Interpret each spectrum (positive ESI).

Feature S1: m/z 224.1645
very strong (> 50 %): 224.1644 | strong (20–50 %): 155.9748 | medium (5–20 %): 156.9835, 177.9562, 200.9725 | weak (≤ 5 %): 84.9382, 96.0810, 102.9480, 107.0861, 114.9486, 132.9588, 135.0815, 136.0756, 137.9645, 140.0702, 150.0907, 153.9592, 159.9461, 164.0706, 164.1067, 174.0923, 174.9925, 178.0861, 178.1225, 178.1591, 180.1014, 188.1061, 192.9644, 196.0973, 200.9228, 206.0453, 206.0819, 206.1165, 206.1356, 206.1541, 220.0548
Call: Tentative composition C13H22NO2+. A better scan would help confirm this. RT 89 s.

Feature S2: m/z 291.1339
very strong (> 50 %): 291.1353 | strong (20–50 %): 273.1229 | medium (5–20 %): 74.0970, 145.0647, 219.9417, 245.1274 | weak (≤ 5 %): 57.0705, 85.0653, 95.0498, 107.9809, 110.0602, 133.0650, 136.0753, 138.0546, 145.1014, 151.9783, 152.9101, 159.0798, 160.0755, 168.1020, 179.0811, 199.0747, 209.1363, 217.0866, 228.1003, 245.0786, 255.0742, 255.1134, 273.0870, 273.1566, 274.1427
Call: The ion is C15H19N2O4+. RT 90 s.

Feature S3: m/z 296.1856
very strong (> 50 %): 296.1855 [precursor] | medium (5–20 %): 74.0971 [C4H12N+], 124.1123 [C8H14N+], 138.1275 [C9H16N+] | weak (≤ 5 %): 101.0875, 109.0655 [C7H9O+], 112.0190, 124.0760 [C7H10NO+], 146.0963 [C10H12N+], 150.0560 [C8H8NO2+], 174.0912, 178.0857 [C10H12NO2+], 180.1007, 190.0851, 204.1013, 208.0961, 218.0820, 232.0972, 234.1106, 236.0920, 250.1092, 251.1392, 260.0910, 264.1320, 278.0717, 278.1042, 278.1411, 278.1740
Call: Tentative composition C16H26NO4+. RT 90 s.

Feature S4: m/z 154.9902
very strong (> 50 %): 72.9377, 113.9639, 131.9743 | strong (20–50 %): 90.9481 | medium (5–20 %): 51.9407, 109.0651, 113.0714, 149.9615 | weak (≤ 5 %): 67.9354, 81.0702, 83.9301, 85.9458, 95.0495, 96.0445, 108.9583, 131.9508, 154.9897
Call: Reads as inorganic or metal-containing ion. RT 90 s.

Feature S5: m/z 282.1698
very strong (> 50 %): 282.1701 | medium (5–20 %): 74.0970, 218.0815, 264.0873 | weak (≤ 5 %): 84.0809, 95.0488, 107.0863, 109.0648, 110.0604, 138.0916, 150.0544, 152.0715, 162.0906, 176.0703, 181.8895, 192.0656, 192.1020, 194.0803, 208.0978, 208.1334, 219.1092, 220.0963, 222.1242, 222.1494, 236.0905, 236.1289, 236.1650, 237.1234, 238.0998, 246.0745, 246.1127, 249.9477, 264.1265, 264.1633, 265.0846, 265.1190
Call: The ion is C15H24NO4+. RT 93 s.

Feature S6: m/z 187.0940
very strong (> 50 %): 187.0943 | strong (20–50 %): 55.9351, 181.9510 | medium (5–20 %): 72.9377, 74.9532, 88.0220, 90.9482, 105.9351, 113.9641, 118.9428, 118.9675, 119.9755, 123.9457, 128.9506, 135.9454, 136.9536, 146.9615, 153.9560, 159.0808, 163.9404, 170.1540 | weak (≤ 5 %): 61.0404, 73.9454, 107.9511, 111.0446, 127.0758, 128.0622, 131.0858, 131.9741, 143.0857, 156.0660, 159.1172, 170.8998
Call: The ion is C7H16NaO4+. Another ion of the same compound would help confirm this. Much of the strong signal is not assigned to this ion. RT 93 s.

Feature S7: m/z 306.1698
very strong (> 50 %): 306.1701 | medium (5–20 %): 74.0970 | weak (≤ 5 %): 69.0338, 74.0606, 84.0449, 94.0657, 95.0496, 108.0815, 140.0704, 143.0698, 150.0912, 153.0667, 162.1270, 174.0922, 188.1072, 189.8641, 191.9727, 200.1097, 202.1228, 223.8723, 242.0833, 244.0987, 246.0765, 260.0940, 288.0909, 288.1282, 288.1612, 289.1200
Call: Tentative composition C17H24NO4+. RT 94 s.

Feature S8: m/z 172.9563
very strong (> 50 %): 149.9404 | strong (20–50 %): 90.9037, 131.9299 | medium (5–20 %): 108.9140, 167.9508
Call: Reads as inorganic or metal-containing ion. RT 94 s.

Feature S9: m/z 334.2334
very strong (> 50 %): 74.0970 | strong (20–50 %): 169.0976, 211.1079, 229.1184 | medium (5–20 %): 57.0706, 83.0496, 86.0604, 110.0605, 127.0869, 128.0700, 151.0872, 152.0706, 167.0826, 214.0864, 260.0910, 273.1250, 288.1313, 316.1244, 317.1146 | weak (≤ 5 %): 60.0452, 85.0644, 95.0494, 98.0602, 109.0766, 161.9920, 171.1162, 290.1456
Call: Fragments with one fitting formula: 127.0869 C6H11N2O+, 110.0605 C6H8NO+, 86.0604 C4H8NO+, 83.0496 C5H7O+, 74.0970 C4H12N+. Ranked ion formulas (unconfirmed): C15H32N3O5+ 0.22. RT 94 s.

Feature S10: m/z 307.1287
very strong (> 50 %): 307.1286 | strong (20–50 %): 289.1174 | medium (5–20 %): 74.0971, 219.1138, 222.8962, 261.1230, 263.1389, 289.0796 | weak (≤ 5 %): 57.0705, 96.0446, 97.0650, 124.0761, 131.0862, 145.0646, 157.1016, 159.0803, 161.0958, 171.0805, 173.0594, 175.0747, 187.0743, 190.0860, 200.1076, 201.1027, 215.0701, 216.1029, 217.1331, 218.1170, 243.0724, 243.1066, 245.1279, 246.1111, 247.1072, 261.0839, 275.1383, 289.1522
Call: The ion is C15H19N2O5+. A better scan would help confirm this. RT 97 s.

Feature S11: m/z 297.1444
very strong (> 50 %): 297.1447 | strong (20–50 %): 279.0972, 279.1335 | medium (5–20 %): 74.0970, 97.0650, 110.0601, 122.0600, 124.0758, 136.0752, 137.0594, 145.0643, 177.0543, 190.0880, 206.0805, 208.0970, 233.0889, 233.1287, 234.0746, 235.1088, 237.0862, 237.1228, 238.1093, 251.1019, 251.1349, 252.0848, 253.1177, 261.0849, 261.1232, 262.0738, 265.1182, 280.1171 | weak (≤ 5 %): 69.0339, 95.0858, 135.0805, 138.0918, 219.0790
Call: Tentative composition C14H21N2O5+. A better scan would help confirm this. RT 97 s.

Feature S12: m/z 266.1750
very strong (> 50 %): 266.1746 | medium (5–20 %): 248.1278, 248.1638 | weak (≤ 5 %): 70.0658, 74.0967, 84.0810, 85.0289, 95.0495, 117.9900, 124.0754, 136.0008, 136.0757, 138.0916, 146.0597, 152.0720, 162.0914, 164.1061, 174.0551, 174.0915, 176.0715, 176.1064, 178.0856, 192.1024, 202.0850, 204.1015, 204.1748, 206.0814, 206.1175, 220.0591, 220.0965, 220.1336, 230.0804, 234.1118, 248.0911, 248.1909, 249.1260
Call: Tentative composition C15H24NO3+. RT 97 s.

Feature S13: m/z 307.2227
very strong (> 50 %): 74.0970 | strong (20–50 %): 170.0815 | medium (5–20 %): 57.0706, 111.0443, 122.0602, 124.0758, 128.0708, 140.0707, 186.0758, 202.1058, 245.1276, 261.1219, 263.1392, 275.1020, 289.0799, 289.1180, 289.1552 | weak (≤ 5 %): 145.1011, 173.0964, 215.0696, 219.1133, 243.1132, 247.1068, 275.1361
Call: Fragments with one fitting formula: 74.0970 C4H12N+. RT 100 s.

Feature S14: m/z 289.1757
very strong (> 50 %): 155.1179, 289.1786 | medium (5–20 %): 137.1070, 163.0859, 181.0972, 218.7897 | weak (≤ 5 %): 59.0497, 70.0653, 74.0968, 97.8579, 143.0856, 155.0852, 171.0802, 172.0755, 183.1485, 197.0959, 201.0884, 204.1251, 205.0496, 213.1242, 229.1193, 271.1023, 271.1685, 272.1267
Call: Ranked ion formulas (unconfirmed): C13H25N2O5+ 0.70. Top candidate: [M+H]+ of C13H24N2O5. If C13H25N2O5+: assigned ions: 201.0884 C8H13N2O4+, 155.1179 C8H15N2O+, 137.1070 C8H13N2+, 74.0968 C4H12N+. RT 100 s.

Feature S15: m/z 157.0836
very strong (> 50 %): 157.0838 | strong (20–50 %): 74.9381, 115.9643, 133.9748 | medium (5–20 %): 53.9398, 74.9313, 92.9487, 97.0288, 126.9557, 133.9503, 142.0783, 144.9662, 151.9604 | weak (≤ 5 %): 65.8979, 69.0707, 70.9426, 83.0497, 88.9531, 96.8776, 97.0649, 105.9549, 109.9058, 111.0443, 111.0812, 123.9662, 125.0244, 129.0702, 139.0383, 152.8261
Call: Fragments with one fitting formula: 111.0443 C6H7O2+, 97.0288 C5H5O2+, 83.0497 C5H7O+. RT 100 s.

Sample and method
Source given for the study: environmental samples
Instrument: Q Exactive
Preparation in this study: PPL solid-phase extraction of seawater DOM; stored at -80 C for two months; untargeted LC-MS/MS in positive mode on Q Exactive.
Setting: shipboard incubation experiment
Method: LC-MS/MS positive mode, Q Exactive
Material: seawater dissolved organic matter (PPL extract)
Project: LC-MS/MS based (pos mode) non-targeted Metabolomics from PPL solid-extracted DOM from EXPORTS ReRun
Tags: dom, EXPORTS, Marine Metabolomics
MassIVE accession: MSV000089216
